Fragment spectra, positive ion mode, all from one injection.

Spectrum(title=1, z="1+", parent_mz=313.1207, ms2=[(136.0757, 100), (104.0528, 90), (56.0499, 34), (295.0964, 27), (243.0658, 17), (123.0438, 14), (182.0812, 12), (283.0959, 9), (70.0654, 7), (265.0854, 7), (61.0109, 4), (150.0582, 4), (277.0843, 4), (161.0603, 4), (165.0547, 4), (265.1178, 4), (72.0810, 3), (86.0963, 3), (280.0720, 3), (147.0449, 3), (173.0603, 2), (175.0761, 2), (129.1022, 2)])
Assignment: Likely Methionyl-tyrosine, CSCCC(N)C(=O)NC(Cc1ccc(O)cc1)C(=O)O or a close isomer (C14H20N2O4S, [M+H]+). Class: Carboxylic acids and derivatives. Confidence 0.72. Retention time: 153 s.
Structure candidates for C14H20N2O4S [M+H]+, most likely first: Methionyl-tyrosine, CSCCC(N)C(=O)NC(Cc1ccc(O)cc1)C(=O)O 72% | Tyr-Met, CSCCC(NC(=O)C(N)Cc1ccc(O)cc1)C(=O)O 3% | something else 25%
Fragment ions: 182.0812 = C9H12NO3+ (C5H9NOS lost) | 150.0582 = C5H12NO2S+ (C9H9NO2 lost) | 136.0757 = C8H10NO+ (C6H11NO3S lost) | 123.0438 = C7H7O2+ (C7H14N2O2S lost) | 104.0528 = C4H10NS+ | 70.0654 = C4H8N+ | 61.0109 = C2H5S+ | 56.0499 = C3H6N+

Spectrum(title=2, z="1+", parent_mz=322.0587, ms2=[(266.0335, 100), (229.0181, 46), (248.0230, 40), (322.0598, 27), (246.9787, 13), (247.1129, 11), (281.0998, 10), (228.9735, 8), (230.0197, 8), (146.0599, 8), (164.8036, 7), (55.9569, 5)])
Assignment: Unassigned. Retention time: 197 s.

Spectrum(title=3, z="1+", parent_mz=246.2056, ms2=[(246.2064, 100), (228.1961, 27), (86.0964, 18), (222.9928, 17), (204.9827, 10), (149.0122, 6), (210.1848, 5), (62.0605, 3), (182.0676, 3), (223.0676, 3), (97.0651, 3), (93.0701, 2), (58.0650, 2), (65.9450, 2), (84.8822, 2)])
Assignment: Best ion formula, uncertain: C13H28NO3+. Confidence 0.84. Retention time: 214 s.
Structure candidates for C13H27NO3 [M+H]+, most likely first: 2-heptyl-6-(hydroxymethyl)piperidine-3,4-diol, CCCCCCCC1NC(CO)CC(O)C1O 10% | 2-(hydroxymethyl)-5-octylpyrrolidine-3,4-diol, CCCCCCCCC1NC(CO)C(O)C1O 5% | 6-heptyl-2-(hydroxymethyl)piperidine-3,4-diol, CCCCCCCC1CC(O)C(O)C(CO)N1 5% | CCCCCCCCC(O)CC(=O)NCCO (in silico) 3% | something else 77%
Fragment ions: 246.2064 = C13H28NO3+ (precursor) | 228.1961 = C13H26NO2+ (H2O lost) | 210.1848 = C13H24NO+ (2 H2O lost) | 97.0651 = C6H9O+ (C7H19NO2 lost) | 93.0701 = C7H9+ (C6H19NO3 lost) | 86.0964 = C5H12N+ (C8H16O3 lost) | 62.0605 = C2H8NO+ (C11H20O2 lost) | 58.0650 = C3H8N+ (C10H20O3 lost)

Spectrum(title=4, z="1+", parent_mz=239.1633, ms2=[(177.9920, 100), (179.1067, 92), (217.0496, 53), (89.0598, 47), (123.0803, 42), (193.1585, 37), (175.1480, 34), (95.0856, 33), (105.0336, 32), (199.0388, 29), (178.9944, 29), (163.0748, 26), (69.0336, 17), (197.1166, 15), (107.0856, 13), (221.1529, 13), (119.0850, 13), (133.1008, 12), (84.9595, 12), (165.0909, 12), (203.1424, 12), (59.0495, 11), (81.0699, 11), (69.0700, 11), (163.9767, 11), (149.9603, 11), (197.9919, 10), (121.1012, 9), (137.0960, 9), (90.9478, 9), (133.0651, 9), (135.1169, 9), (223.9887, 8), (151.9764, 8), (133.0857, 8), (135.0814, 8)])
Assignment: Composition C14H23O3+; not identified further. Confidence 0.97. Retention time: 218 s.
Fragment ions: 221.1529 = C14H21O2+ (H2O lost) | 203.1424 = C14H19O+ (2 H2O lost) | 197.1166 = C11H17O3+ (C3H6 lost) | 193.1585 = C13H21O+ (CH2O2 lost) | 179.1067 = C11H15O2+ (C3H8O lost) | 175.1480 = C13H19+ (CH2O2 + H2O lost) | 165.0909 = C10H13O2+ (C4H10O lost) | 137.0960 = C9H13O+ (C5H10O2 lost) | 135.1169 = C10H15+ (C4H8O3 lost) | 133.1008 = C10H13+ (C4H10O3 lost) | 123.0803 = C8H11O+ (C6H12O2 lost) | 121.1012 = C9H13+ (C5H10O3 lost) | 119.0850 = C9H11+ (C5H12O3 lost) | 107.0856 = C8H11+ (C6H12O3 lost) | 105.0336 = C7H5O+ (C7H18O2 lost) | 95.0856 = C7H11+ (C7H12O3 lost) | 81.0699 = C6H9+ (C8H14O3 lost) | 69.0700 = C5H9+ (C9H14O3 lost) | 69.0336 = C4H5O+ (C10H18O2 lost) | 59.0495 = C3H7O+ (C11H16O2 lost)

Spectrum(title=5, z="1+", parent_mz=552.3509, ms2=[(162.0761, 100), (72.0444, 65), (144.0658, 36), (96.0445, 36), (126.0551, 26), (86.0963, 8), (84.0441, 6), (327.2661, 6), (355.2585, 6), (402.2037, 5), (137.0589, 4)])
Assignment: By mass alone: 162.0761 C6H12NO4+, 144.0658 C6H10NO3+, 126.0551 C6H8NO2+, 96.0445 C5H6NO+, 86.0963 C5H12N+, 84.0441 C4H6NO+, 72.0444 C3H6NO+. Retention time: 244 s.

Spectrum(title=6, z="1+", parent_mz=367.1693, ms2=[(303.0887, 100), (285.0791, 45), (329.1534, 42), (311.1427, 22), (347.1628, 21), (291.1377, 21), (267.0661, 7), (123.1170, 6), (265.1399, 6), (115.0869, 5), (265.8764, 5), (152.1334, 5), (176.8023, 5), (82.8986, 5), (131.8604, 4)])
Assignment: By mass alone: 123.1170 C9H15+, 115.0869 C5H11N2O+. Retention time: 304 s.

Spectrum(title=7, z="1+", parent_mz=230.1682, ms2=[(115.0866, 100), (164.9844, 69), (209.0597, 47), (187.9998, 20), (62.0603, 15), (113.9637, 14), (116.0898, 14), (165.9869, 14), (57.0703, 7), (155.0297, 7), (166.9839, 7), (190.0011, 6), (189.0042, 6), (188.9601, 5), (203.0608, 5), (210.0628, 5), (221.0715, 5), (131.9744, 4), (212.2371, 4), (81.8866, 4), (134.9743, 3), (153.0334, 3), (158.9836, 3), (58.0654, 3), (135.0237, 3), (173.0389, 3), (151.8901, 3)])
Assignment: Composition C10H21N4O2+; not identified further. What was isolated is the M+1 isotope of that ion. Retention time: 305 s.

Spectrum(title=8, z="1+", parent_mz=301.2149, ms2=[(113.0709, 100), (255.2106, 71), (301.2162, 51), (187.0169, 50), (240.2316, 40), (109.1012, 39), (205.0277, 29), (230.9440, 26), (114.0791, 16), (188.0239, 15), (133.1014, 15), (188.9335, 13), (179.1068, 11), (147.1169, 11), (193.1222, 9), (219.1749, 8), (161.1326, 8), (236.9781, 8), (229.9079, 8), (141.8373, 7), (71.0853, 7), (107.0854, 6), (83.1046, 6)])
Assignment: Composition C20H29O2+; not identified further. Some main peaks are unassigned, so the spectrum may be mixed. Retention time: 334 s.

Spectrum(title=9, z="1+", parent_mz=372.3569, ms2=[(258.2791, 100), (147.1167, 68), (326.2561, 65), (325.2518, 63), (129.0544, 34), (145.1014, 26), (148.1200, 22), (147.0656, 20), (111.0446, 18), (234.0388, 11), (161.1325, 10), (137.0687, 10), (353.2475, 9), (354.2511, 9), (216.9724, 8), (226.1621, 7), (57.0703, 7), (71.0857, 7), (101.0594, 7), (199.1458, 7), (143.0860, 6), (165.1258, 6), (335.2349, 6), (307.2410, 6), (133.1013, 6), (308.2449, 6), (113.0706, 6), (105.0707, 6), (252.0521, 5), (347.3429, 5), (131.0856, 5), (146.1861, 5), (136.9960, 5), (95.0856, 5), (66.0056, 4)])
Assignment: By mass alone: 161.1325 C12H17+, 147.1167 C11H15+, 145.1014 C11H13+, 143.0860 C11H11+, 133.1013 C10H13+, 131.0856 C10H11+, 129.0544 C6H9O3+, 113.0706 C5H9N2O+, 111.0446 C6H7O2+, 101.0594 C5H9O2+, 71.0857 C5H11+, 57.0703 C4H9+. Retention time: 376 s.

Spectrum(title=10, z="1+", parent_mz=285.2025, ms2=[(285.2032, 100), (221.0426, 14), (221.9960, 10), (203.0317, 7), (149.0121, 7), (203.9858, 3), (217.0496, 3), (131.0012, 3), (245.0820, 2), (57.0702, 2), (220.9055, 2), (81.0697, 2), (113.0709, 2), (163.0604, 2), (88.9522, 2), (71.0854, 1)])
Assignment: By mass alone: 81.0697 C6H9+, 71.0854 C5H11+, 57.0702 C4H9+. Retention time: 380 s.

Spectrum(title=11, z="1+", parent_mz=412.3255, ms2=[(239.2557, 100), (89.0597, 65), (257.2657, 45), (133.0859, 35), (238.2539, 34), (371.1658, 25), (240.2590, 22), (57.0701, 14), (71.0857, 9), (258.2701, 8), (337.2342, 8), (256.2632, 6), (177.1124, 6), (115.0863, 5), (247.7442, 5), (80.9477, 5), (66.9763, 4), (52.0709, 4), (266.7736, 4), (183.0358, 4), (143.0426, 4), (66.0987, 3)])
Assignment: By mass alone: 133.0859 C6H13O3+, 115.0863 C5H11N2O+, 89.0597 C4H9O2+, 71.0857 C5H11+, 57.0701 C4H9+. Retention time: 383 s.

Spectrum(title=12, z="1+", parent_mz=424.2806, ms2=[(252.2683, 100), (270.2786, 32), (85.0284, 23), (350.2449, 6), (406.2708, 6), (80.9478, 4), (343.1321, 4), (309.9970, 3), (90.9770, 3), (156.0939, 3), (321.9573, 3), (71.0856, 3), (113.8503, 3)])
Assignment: Ion C20H43NO6P+, likely [M+H]+ of C20H42NO6P; structure open. Class: Glycerophospholipids. A better scan would help confirm this. Confidence 0.84. Retention time: 405 s.
Fragment ions: 406.2708 = C20H41NO5P+ (H2O lost) | 350.2449 = C17H37NO4P+ (C3H6O2 lost) | 270.2786 = C17H36NO+ (C3H7O5P lost) | 252.2683 = C17H34N+ (C3H9O6P lost) | 85.0284 = C4H5O2+

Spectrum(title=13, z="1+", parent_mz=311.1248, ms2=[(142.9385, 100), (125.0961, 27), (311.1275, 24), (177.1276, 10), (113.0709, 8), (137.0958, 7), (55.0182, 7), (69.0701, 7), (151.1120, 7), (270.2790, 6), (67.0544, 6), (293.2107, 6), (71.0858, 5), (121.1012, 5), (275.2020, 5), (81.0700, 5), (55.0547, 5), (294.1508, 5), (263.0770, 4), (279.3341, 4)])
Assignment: By mass alone: 151.1120 C10H15O+, 137.0958 C9H13O+, 125.0961 C8H13O+, 113.0709 C5H9N2O+, 71.0858 C5H11+, 69.0701 C5H9+, 67.0544 C5H7+, 55.0182 C3H3O+. Retention time: 413 s.

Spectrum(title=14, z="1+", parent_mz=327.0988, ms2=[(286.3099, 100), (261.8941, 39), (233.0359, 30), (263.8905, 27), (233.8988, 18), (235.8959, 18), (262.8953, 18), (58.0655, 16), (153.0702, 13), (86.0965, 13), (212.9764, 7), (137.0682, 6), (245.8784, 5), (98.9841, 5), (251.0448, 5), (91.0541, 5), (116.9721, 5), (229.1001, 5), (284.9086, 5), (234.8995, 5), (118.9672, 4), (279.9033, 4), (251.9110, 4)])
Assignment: By mass alone: 153.0702 C12H9+, 91.0541 C7H7+, 86.0965 C5H12N+, 58.0655 C3H8N+. Retention time: 415 s.

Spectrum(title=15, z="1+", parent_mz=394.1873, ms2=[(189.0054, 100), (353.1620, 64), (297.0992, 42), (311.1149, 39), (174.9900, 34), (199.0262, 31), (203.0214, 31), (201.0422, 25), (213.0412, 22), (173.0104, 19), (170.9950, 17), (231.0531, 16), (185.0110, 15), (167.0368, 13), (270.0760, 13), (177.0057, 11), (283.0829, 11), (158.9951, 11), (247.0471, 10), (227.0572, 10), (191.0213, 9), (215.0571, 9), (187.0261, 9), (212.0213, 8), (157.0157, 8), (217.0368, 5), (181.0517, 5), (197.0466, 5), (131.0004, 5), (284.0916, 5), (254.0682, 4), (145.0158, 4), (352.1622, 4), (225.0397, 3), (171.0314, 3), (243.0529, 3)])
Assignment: Formula candidates: C20H29ClN3O3+ 0.19. Retention time: 457 s.

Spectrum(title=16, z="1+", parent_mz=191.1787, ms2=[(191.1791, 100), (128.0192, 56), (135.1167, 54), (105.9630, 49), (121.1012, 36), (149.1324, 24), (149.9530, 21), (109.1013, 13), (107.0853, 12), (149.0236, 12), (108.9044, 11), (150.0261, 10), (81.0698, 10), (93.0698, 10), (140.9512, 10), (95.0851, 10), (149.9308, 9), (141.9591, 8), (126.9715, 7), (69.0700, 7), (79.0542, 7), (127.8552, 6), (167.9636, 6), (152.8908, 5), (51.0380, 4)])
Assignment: Composition C14H23+; not identified further. A better scan would help confirm this. Retention time: 465 s.

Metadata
Sample origin: Mandrillus sphinx
Mass spectrometer: Q Exactive
Preparation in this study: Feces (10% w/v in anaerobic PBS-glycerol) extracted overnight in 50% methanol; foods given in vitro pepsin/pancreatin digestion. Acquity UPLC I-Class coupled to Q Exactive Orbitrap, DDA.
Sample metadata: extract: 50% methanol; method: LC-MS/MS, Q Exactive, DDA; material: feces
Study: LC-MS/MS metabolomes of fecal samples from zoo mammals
